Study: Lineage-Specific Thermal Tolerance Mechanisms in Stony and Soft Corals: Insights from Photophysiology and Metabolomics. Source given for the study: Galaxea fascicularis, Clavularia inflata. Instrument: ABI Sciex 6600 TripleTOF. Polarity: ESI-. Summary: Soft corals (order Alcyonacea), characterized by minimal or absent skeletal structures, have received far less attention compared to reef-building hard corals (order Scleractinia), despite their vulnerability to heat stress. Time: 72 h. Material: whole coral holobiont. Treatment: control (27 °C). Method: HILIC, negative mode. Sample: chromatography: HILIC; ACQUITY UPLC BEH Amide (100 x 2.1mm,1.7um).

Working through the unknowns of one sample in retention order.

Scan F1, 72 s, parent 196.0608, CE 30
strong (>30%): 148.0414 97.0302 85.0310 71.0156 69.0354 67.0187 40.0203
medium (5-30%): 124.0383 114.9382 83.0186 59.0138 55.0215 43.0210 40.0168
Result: C9H10NO4-; most likely C9H11NO4 as [M-H]-. No structure assigned.
Peaks: m/z 40.0203 C2H2N-; m/z 59.0138 C2H3O2-; m/z 67.0187 C4H3O-; m/z 69.0354 C4H5O-; m/z 97.0302 C5H5O2- (loss of C4H5NO2); m/z 148.0414 C8H6NO2- (loss of CH4O2)

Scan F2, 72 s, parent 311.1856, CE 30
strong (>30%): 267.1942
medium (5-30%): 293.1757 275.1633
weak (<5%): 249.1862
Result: Ion formula probably C17H27O5-. Another ion of the same compound would help confirm this.

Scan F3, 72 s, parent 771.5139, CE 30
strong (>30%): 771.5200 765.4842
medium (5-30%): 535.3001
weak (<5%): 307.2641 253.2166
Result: Ion formula probably C42H76O10P-. This scan alone may not settle the call.

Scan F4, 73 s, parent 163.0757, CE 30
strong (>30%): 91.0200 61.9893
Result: Ion formula probably C10H11O2-. Another ion of the same compound would help confirm this.

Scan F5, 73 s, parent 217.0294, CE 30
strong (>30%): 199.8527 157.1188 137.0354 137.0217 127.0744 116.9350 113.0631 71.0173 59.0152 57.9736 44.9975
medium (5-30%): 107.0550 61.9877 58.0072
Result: Ion formula probably C7H9N2O4S-. This scan alone may not settle the call. Some main peaks are unassigned, so the spectrum may be mixed. The spectrum may be mixed.

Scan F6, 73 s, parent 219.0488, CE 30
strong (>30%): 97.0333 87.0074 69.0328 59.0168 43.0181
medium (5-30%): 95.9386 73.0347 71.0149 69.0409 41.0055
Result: Ion formula C8H11O7-; adduct and structure open. This scan alone may not settle the call. The spectrum may be mixed.

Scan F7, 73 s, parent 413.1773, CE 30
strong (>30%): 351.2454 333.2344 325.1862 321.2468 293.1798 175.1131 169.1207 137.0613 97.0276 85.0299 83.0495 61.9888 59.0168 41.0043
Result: Fragments with one fitting formula: 85.0299 C4H5O2-, 41.0043 C2HO-.

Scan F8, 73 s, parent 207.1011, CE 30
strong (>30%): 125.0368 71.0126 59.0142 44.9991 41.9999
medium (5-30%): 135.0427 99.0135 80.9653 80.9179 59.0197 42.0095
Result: Ion formula probably C12H15O3-. This scan alone may not settle the call. Some main peaks are unassigned, so the spectrum may be mixed. The spectrum may be mixed.

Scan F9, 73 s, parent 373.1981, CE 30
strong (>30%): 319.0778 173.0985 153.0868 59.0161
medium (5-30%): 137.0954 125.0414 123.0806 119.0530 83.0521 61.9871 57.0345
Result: Ion formula probably C22H29O5-. This scan alone may not settle the call. Some main peaks are unassigned, so the spectrum may be mixed.

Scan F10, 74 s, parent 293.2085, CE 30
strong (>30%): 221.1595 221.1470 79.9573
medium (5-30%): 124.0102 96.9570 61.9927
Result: Ion formula probably C16H30NaO3-. Another ion of the same compound would help confirm this. The spectrum may be mixed.

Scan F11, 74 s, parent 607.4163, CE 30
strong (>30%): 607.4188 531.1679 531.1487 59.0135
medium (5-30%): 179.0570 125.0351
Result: Fragments with one fitting formula: 125.0351 C5H5N2O2-, 59.0135 C2H3O2-.

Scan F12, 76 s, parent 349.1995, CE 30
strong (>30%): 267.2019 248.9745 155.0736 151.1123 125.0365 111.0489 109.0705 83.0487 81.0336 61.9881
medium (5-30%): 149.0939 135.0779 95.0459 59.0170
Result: Ion formula probably C20H29O5-. Some main peaks are unassigned, so the spectrum may be mixed.

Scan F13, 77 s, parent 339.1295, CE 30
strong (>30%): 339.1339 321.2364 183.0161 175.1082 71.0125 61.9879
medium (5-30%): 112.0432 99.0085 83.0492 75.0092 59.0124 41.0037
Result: Fragments with one fitting formula: 99.0085 C4H3O3-, 75.0092 C2H3O3-, 41.0037 C2HO-. The spectrum may be mixed.

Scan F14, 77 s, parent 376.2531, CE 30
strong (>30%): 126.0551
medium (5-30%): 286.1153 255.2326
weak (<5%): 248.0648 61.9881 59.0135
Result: Candidate ion formulas, none certain: C19H38NO4S-, score 0.34.

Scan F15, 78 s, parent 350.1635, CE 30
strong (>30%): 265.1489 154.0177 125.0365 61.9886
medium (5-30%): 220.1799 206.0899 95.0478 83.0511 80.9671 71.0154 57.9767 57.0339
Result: Fragments with one fitting formula: 83.0511 C5H7O-, 57.0339 C3H5O-. The spectrum may be mixed.

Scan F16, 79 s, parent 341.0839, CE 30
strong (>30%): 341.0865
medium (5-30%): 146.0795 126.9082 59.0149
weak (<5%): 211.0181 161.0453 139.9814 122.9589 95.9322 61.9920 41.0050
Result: Ion formula C11H21N2O6S2-; adduct and structure open. This scan alone may not settle the call.

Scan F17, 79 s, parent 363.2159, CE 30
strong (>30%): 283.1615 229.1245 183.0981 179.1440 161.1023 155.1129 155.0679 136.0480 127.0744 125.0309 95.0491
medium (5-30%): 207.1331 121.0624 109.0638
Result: Ion formula probably C21H31O5-. Some main peaks are unassigned, so the spectrum may be mixed. The spectrum may be mixed.

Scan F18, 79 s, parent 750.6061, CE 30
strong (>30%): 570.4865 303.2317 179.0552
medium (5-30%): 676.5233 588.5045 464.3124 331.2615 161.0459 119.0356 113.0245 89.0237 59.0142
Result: Fragments with one fitting formula: 113.0245 C5H5O3-, 89.0237 C3H5O3-, 59.0142 C2H3O2-.

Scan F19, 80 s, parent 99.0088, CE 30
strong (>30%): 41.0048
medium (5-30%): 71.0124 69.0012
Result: Ion formula C4H3O3-; adduct and structure open. This scan alone may not settle the call.

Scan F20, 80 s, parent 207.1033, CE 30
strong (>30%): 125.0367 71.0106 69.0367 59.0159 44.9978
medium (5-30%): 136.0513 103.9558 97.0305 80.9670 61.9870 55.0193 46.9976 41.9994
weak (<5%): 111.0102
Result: Ion formula probably C12H15O3-. This scan alone may not settle the call. Some main peaks are unassigned, so the spectrum may be mixed.

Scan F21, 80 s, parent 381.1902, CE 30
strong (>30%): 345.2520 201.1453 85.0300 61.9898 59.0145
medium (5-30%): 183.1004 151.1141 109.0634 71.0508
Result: Ion formula probably C20H29O7-. The spectrum may be mixed.

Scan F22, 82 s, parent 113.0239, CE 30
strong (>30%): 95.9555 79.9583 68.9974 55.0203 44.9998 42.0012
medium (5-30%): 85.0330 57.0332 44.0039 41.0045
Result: Ion formula C5H5O3-; adduct and structure open. This scan alone may not settle the call. Some main peaks are unassigned, so the spectrum may be mixed.

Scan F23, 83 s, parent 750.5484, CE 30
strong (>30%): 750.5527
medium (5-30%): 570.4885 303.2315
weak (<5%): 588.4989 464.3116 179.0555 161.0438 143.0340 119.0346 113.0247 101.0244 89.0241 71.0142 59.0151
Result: Ion formula probably C43H76NO9-. Another ion of the same compound would help confirm this.
Peaks: m/z 71.0142 C3H3O2-; m/z 89.0241 C3H5O3-; m/z 101.0244 C4H5O3-; m/z 113.0247 C5H5O3-; m/z 119.0346 C4H7O4-; m/z 143.0340 C6H7O4-; m/z 179.0555 C6H11O6-; m/z 303.2315 C20H31O2-; m/z 570.4885 C37H64NO3-; m/z 588.4989 C37H66NO4-; m/z 750.5527 C43H76NO9- precursor

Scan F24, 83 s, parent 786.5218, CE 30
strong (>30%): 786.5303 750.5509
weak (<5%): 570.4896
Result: Ion formula probably C43H77ClNO9-.
Peaks: m/z 570.4896 C37H64NO3-; m/z 750.5509 C43H76NO9- (loss of HCl); m/z 786.5303 C43H77ClNO9- precursor

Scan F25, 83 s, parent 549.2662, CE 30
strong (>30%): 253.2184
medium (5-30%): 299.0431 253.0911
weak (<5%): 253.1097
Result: Candidate ion formulas, none certain: C24H41N2O12-, score 0.13.

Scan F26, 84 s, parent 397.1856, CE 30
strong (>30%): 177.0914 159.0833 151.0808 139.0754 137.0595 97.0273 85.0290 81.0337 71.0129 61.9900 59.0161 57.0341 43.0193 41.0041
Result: Ion formula probably C20H29O8-. Some main peaks are unassigned, so the spectrum may be mixed.

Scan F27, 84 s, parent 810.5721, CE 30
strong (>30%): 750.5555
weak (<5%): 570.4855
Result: C45H80NO11-; most likely C43H77NO9 as [M+CH3COO]-. No structure assigned.
Peaks: m/z 750.5555 C43H76NO9- (loss of C2H4O2)

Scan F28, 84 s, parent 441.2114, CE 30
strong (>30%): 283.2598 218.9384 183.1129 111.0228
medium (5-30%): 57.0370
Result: Ion formula probably C22H33O9-. Another ion of the same compound would help confirm this. Some main peaks are unassigned, so the spectrum may be mixed.

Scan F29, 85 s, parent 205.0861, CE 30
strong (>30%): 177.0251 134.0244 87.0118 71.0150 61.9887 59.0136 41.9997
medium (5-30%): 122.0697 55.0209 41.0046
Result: Ion formula probably C12H13O3-. Some main peaks are unassigned, so the spectrum may be mixed.
